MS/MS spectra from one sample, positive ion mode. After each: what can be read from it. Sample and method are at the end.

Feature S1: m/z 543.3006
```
    173.0807, 100 "C8H13O4+"
    155.0701, 62
    89.0602, 52 "C4H9O2+"
    261.1330, 39 "C12H21O6+"
    133.0860, 35 "C6H13O3+"
    217.1104, 22
    111.0444, 13 "C6H7O2+"
    305.1587, 9 "C14H25O7+"
    177.1118, 9 "C8H17O4+"
    174.0868, 9
    129.0548, 8 "C6H9O3+"
    101.0612, 6
    103.0768, 6
    83.0505, 5
    156.0758, 5
    87.0454, 4
    262.1414, 4
```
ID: Tentatively O=C(O)CCCCC(=O)OCCOCCOCCOCCOCCOCCOCCOCCOCCO (C24H46O13, [M+H]+). Retention 3.1 min.
Candidates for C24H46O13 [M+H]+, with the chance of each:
O=C(O)CCCCC(=O)OCCOCCOCCOCCOCCOCCOCCOCCOCCO: 0.52
other: 0.48

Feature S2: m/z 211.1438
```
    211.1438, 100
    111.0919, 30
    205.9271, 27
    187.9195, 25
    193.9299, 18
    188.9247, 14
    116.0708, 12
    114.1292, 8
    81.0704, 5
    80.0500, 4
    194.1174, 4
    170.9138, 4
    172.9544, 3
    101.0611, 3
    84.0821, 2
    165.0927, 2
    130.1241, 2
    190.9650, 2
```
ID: Best ion formula, uncertain: C11H19N2O2+. Retention 1.0 min.

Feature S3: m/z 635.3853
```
    89.0602, 100 "C4H9O2+ from *CCOCCO"
    133.0859, 62 "C6H13O3+ from *CCOCCOCCO"
    87.0445, 16 "C4H7O2+"
    177.1121, 15 "C8H17O4+ from *CCOCCOCCOCCO"
    131.0704, 6 "C6H11O3+"
    90.0635, 5
    134.0894, 5
```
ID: [M+H]+ of C28H58O15, probably HO-PEG14-OH, OCCOCCOCCOCCOCCOCCOCCOCCOCCOCCOCCOCCOCCOCCO. Likely class: Organooxygen compounds. Retention 2.8 min.
Candidates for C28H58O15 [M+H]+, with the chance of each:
HO-PEG14-OH, OCCOCCOCCOCCOCCOCCOCCOCCOCCOCCOCCOCCOCCOCCO: 0.83
other: 0.17

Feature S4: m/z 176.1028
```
    172.9521, 100
    159.0762, 83 "C6H11N2O3+ loss of NH3"
    113.0711, 52 "C5H9N2O+ loss of CH5NO2"
    154.9415, 21
    115.0867, 18 "C5H11N2O+ loss of CH3NO2"
    114.0551, 10 "C5H8NO2+ loss of CH6N2O"
    116.0707, 10 "C5H10NO2+ loss of CH4N2O"
    160.0801, 7
    124.0688, 7
    110.0714, 6 "C5H8N3+ loss of CH6O3"
    128.9506, 5
    136.9308, 5
    146.9612, 4
    125.0026, 4
```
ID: Ion formula C6H14N3O3+; adduct and structure open. Likely class: Carboxylic acids and derivatives. Retention 0.8 min.

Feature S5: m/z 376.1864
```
    213.1230, 100 "C10H17N2O3+"
    136.0774, 59
    233.1283, 44 "C13H17N2O2+"
    261.1233, 37 "C14H17N2O3+"
    116.0721, 31
    86.0978, 19
    127.0883, 19
    136.0640, 17 "C7H8N2O+•"
    84.0458, 15
    214.1299, 15
    376.1918, 15 "C19H26N3O5+ precursor"
    234.1360, 10 "C13H18N2O2+•"
    215.1432, 10 "C15H19O+"
    130.0505, 7 "C5H8NO3+"
    217.0836, 5
    132.1028, 5 "C6H14NO2+"
    155.0831, 5
    98.0613, 5
```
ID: [M+H]+ of C19H25N3O5; a weak lead is Tyr-Pro-Pro, NC(Cc1ccc(O)cc1)C(=O)N1CCCC1C(=O)N1CCCC1C(=O)O or something close to it. Likely class: Polypeptides. Retention 1.0 min.
Candidates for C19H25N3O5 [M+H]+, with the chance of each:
Tyr-Pro-Pro, NC(Cc1ccc(O)cc1)C(=O)N1CCCC1C(=O)N1CCCC1C(=O)O: 0.63
other: 0.37

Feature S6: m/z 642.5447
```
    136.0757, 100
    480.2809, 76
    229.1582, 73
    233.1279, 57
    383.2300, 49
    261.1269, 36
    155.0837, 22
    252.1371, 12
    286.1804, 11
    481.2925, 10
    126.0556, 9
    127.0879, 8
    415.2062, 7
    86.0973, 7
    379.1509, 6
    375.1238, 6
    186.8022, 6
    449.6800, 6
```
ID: By mass alone: 136.0757 C8H10NO+, 126.0556 C6H8NO2+. No formula scored well. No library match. Retention 2.7 min.

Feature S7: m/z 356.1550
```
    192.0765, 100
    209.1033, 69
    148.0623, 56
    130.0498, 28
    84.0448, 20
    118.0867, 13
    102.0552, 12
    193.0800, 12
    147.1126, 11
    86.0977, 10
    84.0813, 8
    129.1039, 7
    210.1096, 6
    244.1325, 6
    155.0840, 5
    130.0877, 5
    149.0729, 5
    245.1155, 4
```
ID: By mass alone: 148.0623 C6H6N5+, 147.1126 C6H15N2O2+, 130.0498 C5H8NO3+, 118.0867 C5H12NO2+, 102.0552 C4H8NO2+, 84.0813 C5H10N+, 84.0448 C4H6NO+. No formula scored well. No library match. Retention 0.8 min.

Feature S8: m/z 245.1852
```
    86.0969, 100 "C5H12N+"
    114.0915, 27 "C6H12NO+"
    245.1857, 24 "C12H25N2O3+ precursor"
    85.0289, 9 "C4H5O2+"
    132.1037, 7
    158.1196, 7
    84.0813, 7 "C5H10N+"
    87.1004, 7
    124.0887, 5
```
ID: [M+H]+ of C12H24N2O3; a weak lead is Leucylleucine, CC(C)CC(N)C(=O)NC(CC(C)C)C(=O)O or something close to it. Likely class: Carboxylic acids and derivatives. Retention 1.7 min.
Candidates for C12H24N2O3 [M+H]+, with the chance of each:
Leucylleucine, CC(C)CC(N)C(=O)NC(CC(C)C)C(=O)O: 0.54
H-Leu-Ile-OH, CCC(C)C(NC(=O)C(N)CC(C)C)C(=O)O: 0.05
H-Ile-Leu-OH, CCC(C)C(N)C(=O)NC(CC(C)C)C(=O)O: 0.04
Isoleucylisoleucine, CCC(C)C(N)C(=O)NC(C(=O)O)C(C)CC: 0.03
other: 0.34

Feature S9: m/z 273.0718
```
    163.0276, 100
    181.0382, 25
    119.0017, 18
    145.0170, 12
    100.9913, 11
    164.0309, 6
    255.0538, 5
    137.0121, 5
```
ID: Likely calcium adduct ion: CaC6H19NO8+. Retention 2.0 min.

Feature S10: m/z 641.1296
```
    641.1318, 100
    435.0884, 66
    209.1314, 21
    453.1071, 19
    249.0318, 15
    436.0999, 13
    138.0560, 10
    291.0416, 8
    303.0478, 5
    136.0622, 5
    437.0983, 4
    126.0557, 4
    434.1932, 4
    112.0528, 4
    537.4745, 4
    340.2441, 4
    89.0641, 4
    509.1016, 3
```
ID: By mass alone: 136.0622 C5H6N5+, 126.0557 C6H8NO2+. No formula scored well. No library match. Retention 0.5 min.

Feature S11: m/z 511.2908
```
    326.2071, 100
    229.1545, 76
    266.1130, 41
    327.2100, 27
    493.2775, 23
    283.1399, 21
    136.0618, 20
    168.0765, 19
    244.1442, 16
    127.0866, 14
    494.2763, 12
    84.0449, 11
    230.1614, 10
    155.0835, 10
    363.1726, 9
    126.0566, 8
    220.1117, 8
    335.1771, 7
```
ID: By mass alone: 168.0765 C7H10N3O2+, 136.0618 C5H6N5+, 127.0866 C6H11N2O+, 84.0449 C4H6NO+. No formula scored well. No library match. Retention 2.0 min.

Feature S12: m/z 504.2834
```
    310.1755, 100 "C15H24N3O4+"
    213.1230, 92 "C10H17N2O3+"
    504.2817, 59 "C25H38N5O6+ precursor"
    126.0551, 50 "C6H8NO2+"
    195.1129, 38 "C10H15N2O2+"
    407.2291, 37 "C20H31N4O5+ loss of C5H7NO"
    98.0605, 36 "C5H8NO+"
    311.1783, 20
    116.0721, 14
    214.1300, 12 "C8H16N5O2+"
    408.2385, 9
    127.0883, 9
    167.1197, 9
    310.1432, 5
    155.0826, 4
    196.1185, 4
```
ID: Likely O=C(O)C1CCCN1C(=O)C1CCCN1C(=O)C1CCCN1C(=O)C1CCCN1C(=O)C1CCCN1 or a close isomer (C25H37N5O6, [M+H]+). Retention 1.0 min.
Candidates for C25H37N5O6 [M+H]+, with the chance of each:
O=C(O)C1CCCN1C(=O)C1CCCN1C(=O)C1CCCN1C(=O)C1CCCN1C(=O)C1CCCN1: 0.76
other: 0.24

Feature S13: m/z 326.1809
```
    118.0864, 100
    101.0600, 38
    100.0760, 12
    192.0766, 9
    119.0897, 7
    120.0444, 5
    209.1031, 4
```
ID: Ranked ion formulas (unconfirmed): C13H28NO8+ (score 0.69, explains 64%). Under C13H28NO8+: assigned ions: 209.1031 C8H17O6+, 101.0600 C5H9O2+. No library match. Retention 0.7 min.

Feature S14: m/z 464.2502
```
    155.0813, 100
    310.1755, 95 "C15H24N3O4+"
    127.0866, 64 "C6H11N2O+"
    213.1230, 60 "C10H17N2O3+"
    252.1338, 38 "C12H18N3O3+"
    464.2497, 21 "C22H34N5O6+ precursor"
    311.1785, 20
    126.0549, 18 "C6H8NO2+"
    195.1125, 18 "C10H15N2O2+"
    349.1863, 13 "C17H25N4O4+"
    98.0604, 9 "C5H8NO+"
    156.0852, 9
    270.1446, 8 "C12H20N3O4+"
    214.1266, 7
    253.1375, 7
    116.0707, 7 "C5H10NO2+"
    224.1387, 6
    167.1174, 6 "C9H15N2O+"
```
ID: Likely NCC(=O)N1CCCC1C(=O)N1CCCC1C(=O)N1CCCC1C(=O)N1CCCC1C(=O)O or a close isomer (C22H33N5O6, [M+H]+). Likely class: Polypeptides. Retention 0.6 min.
Candidates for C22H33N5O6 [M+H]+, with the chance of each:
NCC(=O)N1CCCC1C(=O)N1CCCC1C(=O)N1CCCC1C(=O)N1CCCC1C(=O)O: 0.73
other: 0.27

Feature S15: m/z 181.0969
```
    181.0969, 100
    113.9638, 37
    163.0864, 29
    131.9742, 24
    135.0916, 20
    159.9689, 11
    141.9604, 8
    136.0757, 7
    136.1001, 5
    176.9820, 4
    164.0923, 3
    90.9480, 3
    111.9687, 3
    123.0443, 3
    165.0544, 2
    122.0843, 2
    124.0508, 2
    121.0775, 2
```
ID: Best ion formula, uncertain: C9H13N2O2+. This spectrum alone may not be enough to confirm it. Retention 1.8 min.

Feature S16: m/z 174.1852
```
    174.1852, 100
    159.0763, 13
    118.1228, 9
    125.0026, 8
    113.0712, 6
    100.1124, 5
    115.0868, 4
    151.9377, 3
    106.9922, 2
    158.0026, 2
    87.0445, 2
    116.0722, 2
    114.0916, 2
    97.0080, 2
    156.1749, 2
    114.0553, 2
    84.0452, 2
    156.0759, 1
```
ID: C10H24NO+; most likely C10H23NO as [M+H]+. No structure assigned. Retention 1.7 min.

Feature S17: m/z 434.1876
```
    434.1877, 100 "C17H32N5O4S2+ precursor"
    155.0701, 92
    169.0969, 28 "C8H13N2O2+"
    173.0807, 21 "C8H13O4+"
    156.0735, 18
    201.0689, 17 "C8H13N2O2S+"
    217.1069, 15
    111.0442, 14 "C6H7O2+"
    323.1560, 11
    127.0865, 10 "C6H11N2O+"
    83.0496, 7 "C5H7O+"
    389.1796, 6
    306.1301, 6 "C12H24N3O2S2+"
    416.1784, 5 "C17H30N5O3S2+ loss of H2O"
    272.1429, 5 "C12H22N3O2S+"
    129.0546, 5 "C6H9O3+"
    392.1771, 5
    127.0753, 5 "C7H11O2+"
```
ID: C17H32N5O4S2+; most likely C17H31N5O4S2 as [M+H]+. No structure assigned. This scan alone may not settle the call. Retention 0.6 min.

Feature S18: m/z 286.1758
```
    127.0866, 100 "C6H11N2O+"
    155.0813, 61
    229.1544, 21 "C11H21N2O3+ loss of C2H3NO"
    286.1762, 17 "C13H24N3O4+ precursor"
    128.0902, 9
    86.0978, 8
    218.9948, 7
    175.0053, 6
    116.0722, 6
    263.0243, 5
    156.0849, 5
    269.1536, 5
```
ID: C13H24N3O4+; most likely C13H23N3O4 as [M+H]+. No structure assigned. Likely class: Polypeptides. This scan alone may not settle the call. Retention 1.4 min.
Candidates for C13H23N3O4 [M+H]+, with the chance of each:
Gly-Pro-Ile, CCC(C)C(NC(=O)C1CCCN1C(=O)CN)C(=O)O: 0.14
Gly-Pro-Leu, CC(C)CC(NC(=O)C1CCCN1C(=O)CN)C(=O)O: 0.12
other: 0.74

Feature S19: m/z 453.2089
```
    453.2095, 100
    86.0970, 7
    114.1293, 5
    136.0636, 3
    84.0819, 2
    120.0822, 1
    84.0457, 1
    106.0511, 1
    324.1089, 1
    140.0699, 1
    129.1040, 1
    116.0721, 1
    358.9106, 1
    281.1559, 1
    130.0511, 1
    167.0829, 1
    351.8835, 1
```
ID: Mass differences fit C12H20O10 to 129.1040. By mass alone: 86.0970 C5H12N+. No formula scored well. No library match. Retention 2.3 min.

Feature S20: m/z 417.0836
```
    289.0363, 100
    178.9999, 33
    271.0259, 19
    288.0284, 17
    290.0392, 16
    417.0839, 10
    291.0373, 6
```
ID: Mass differences fit C6H10O4 to 271.0259. Ranked ion formulas (unconfirmed): C15H24NaO8P2+ (score 0.10, explains 94%). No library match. Retention 3.2 min.

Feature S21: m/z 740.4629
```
    89.0602, 100 "C4H9O2+ from *CCOCCO"
    133.0859, 70 "C6H13O3+ from *CCOCCOCCO"
    211.1439, 40
    183.1490, 26
    310.2120, 23
    177.1121, 19 "C8H17O4+ from *CCOCCOCCOCCO"
    87.0445, 19 "C4H7O2+"
    524.3078, 14
    425.2385, 12
    528.3383, 10
    312.1547, 9
    187.1074, 5
    131.0705, 5 "C6H11O3+"
    423.2962, 5
    134.0893, 5
    215.1025, 4
    90.0634, 4
    185.1646, 4
```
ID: [M+NH4]+ of C32H66O17, probably HO-PEG16-OH, OCCOCCOCCOCCOCCOCCOCCOCCOCCOCCOCCOCCOCCOCCOCCOCCO. Retention 2.9 min.
Candidates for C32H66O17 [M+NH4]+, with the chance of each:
HO-PEG16-OH, OCCOCCOCCOCCOCCOCCOCCOCCOCCOCCOCCOCCOCCOCCOCCOCCO: 0.79
other: 0.21

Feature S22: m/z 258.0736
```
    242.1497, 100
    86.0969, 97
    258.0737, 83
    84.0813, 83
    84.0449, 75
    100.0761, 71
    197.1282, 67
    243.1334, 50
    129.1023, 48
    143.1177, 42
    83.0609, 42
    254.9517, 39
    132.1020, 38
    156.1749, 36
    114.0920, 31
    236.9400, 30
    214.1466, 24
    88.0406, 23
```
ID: Best ion formula, uncertain: C9H17KNO5+. Another ion of the same compound would help confirm this. Retention 0.6 min.

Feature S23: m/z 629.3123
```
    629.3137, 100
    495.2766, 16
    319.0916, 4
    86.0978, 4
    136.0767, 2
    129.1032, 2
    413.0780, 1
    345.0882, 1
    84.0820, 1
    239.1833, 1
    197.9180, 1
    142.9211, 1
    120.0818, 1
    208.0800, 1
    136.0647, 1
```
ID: By mass alone: 136.0767 C8H10NO+, 129.1032 C6H13N2O+. No formula scored well. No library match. Retention 2.7 min.

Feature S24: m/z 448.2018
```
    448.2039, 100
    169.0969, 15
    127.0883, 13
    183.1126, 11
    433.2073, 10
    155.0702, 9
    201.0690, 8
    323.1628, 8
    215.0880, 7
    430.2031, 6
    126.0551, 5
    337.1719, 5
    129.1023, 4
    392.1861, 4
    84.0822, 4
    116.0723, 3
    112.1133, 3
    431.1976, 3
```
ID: By mass alone: 129.1023 C6H13N2O+, 126.0551 C6H8NO2+. No formula scored well. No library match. Retention 0.6 min.

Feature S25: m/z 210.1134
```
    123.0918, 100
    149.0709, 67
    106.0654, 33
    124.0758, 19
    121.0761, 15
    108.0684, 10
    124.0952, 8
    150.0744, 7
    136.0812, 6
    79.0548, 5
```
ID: By mass alone: 124.0758 C7H10NO+, 106.0654 C7H8N+. No formula scored well. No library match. Retention 2.6 min.

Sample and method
Sample origin: Homo sapiens
Acquired on: Q Exactive
Preparation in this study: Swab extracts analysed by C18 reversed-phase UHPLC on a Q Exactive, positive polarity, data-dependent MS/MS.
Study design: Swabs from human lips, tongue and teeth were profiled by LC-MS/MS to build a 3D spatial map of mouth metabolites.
Material: mouth swab
Method: C18 RP-UHPLC, Q Exactive, positive mode
Project: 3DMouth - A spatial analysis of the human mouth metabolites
